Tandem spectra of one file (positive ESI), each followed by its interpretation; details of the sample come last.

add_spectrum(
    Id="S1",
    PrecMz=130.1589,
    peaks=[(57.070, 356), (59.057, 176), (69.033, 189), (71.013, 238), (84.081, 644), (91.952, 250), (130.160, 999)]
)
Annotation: Best ion formula, uncertain: C8H20N+. Much of the strong signal is not assigned to this ion. Retention time: 1604 s. CE 53.

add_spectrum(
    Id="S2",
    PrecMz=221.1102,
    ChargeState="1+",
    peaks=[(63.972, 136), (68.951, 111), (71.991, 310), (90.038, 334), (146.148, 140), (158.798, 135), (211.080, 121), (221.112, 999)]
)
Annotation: Tentatively Xylazine, Cc1cccc(C)c1NC1=NCCCS1 (C12H16N2S, [M+H]+). Likely class: Benzene and substituted derivatives. Retention time: 1608 s. CE 53.
Chance of each structure for C12H16N2S [M+H]+: Xylazine, Cc1cccc(C)c1NC1=NCCCS1 0.64; N-(2,5-dimethylphenyl)-5,6-dihydro-4H-1,3-thiazin-2-amine, Cc1ccc(C)c(NC2=NCCCS2)c1 0.03; other 0.33
Peak assignments: 71.991 = C2H2NS+; 90.038 = C3H8NS+; 221.112 = C12H17N2S+ precursor

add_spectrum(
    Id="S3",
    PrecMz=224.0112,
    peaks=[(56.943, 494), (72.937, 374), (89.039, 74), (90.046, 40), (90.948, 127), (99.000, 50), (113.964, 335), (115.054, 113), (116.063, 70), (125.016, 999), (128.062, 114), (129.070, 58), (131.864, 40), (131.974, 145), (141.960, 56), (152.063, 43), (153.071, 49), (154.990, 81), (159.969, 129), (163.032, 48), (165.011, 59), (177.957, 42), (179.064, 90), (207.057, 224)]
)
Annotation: No annotation. The spectrum may be mixed. Retention time: 1638 s. CE 53.

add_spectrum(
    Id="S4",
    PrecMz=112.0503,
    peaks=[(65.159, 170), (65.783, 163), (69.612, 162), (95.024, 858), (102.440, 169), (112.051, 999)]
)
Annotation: Likely formula C4H5N3O ([M+H]+, ion C4H6N3O+). This scan alone may not settle the call. Retention time: 1654 s. CE 53.
Chance of each structure for C4H5N3O [M+H]+: Cytosine, N=c1ccnc(O)[nH]1 0.31; other 0.69
Peak assignments: 95.024 = C4H3N2O+; 112.051 = C4H6N3O+ precursor

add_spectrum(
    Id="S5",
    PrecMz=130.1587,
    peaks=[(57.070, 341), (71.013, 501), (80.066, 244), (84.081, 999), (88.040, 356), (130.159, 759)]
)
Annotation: Best ion formula, uncertain: C8H20N+. Much of the strong signal is not assigned to this ion. The spectrum may be mixed. Retention time: 1674 s. CE 53.

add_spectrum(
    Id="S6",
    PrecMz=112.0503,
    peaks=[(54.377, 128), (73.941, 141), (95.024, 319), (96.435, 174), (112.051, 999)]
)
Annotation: Composition C4H6N3O+; not identified further. This scan alone may not settle the call. Retention time: 1678 s. CE 53.

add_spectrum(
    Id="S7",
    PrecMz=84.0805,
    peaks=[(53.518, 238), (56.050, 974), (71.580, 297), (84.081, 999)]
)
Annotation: Composition C5H10N+; not identified further. This scan alone may not settle the call. The spectrum may be mixed. Retention time: 1687 s. CE 53.
Chance of each structure for C5H9N [M+H]+: 1,2,3,6-Tetrahydropyridine, C1=CCNCC1 0.24; 2-methyl-3-methylideneazetidine, C=C1CNC1C 0.04; 2-Methylbutyronitrile, CCC(C)C#N 0.04; other 0.68
Peak assignments: 56.050 = C3H6N+; 84.081 = C5H10N+ precursor

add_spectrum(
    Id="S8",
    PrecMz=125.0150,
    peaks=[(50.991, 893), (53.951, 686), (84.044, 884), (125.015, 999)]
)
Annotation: Best ion formula, uncertain: C7H6Cl+. May be an in-source fragment. Much of the strong signal is not assigned to this ion. Retention time: 1688 s. CE 53.

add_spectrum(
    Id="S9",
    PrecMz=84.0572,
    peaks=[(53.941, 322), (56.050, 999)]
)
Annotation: Likely formula C3H5N3 ([M+H]+, ion C3H6N3+). The spectrum may be mixed. Retention time: 1694 s. CE 53.

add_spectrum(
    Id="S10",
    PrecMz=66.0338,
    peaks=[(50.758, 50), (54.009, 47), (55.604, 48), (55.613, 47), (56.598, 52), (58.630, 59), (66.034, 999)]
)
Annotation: Best ion formula, uncertain: C4H4N+. Another ion of the same compound would help confirm this. Retention time: 1701 s. CE 53.

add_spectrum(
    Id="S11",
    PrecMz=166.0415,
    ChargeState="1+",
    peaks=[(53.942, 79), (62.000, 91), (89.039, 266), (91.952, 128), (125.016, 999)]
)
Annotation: Composition C9H9ClN+; not identified further. Likely class: Benzene and substituted derivatives. This scan alone may not settle the call. Retention time: 1705 s. CE 53.
Peak assignments: 89.039 = C7H5+; 125.016 = C7H6Cl+

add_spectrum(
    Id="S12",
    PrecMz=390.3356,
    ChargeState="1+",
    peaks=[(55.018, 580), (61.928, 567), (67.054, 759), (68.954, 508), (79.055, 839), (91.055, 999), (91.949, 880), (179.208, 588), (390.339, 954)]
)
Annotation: Best ion formula, uncertain: C25H44NO2+. Retention time: 1705 s. CE 53.
Peak assignments: 55.018 = C3H3O+; 67.054 = C5H7+; 79.055 = C6H7+; 91.055 = C7H7+; 390.339 = C25H44NO2+ precursor

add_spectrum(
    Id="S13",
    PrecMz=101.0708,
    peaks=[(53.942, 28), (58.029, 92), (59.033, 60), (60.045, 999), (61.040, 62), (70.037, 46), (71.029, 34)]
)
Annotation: Formula candidates: C4H9N2O+ 0.58. Top candidate: [M+H]+ of C4H8N2O. If C4H9N2O+: fragments: 60.045 C2H6NO+, 58.029 C2H4NO+. The spectrum may be mixed. Retention time: 1712 s. CE 53.

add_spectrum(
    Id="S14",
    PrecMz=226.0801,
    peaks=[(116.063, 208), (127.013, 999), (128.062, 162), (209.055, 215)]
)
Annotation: Composition C12H15ClNO+; not identified further. The selected precursor is its M+2 isotope peak. Retention time: 1715 s. CE 53.

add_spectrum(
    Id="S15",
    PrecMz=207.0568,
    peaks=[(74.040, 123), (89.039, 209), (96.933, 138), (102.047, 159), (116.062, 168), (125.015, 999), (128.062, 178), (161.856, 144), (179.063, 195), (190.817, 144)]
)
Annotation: Composition C12H12ClO+; not identified further. This scan alone may not settle the call. Retention time: 1718 s. CE 53.
Peak assignments: 89.039 = C7H5+; 102.047 = C8H6+•; 116.062 = C9H8+•; 125.015 = C7H6Cl+; 128.062 = C10H8+•; 179.063 = C11H12Cl+

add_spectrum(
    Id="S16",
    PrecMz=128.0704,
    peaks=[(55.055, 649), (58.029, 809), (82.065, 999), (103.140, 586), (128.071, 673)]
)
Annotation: Likely formula C6H9NO2 ([M+H]+, ion C6H10NO2+). Retention time: 1718 s. CE 53.
Chance of each structure for C6H9NO2 [M+H]+: 2,3,4,5-tetrahydropyridine-2-carboxylic acid, O=C(O)C1CCCC=N1 0.35; 4-Methylene-proline, C=C1CNC(C(=O)O)C1 0.13; 3-azabicyclo[3.1.0]hexane-2-carboxylic acid, O=C(O)C1NCC2CC21 0.05; other 0.47
Peak assignments: 55.055 = C4H7+; 58.029 = C2H4NO+; 82.065 = C5H8N+; 128.071 = C6H10NO2+ precursor

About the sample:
Organism or sample type: Rattus norvegicus
Acquired on: Thermo Q Exactive Orbitrap
Preparation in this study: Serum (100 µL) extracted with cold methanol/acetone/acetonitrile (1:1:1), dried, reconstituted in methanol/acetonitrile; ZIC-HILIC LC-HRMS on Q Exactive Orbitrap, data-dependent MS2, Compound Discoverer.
Sample metadata: material: serum; treatment: fluoxetine; health: control (group housed); dose: 15 mg/kg/day; time: 3 weeks treatment
Project: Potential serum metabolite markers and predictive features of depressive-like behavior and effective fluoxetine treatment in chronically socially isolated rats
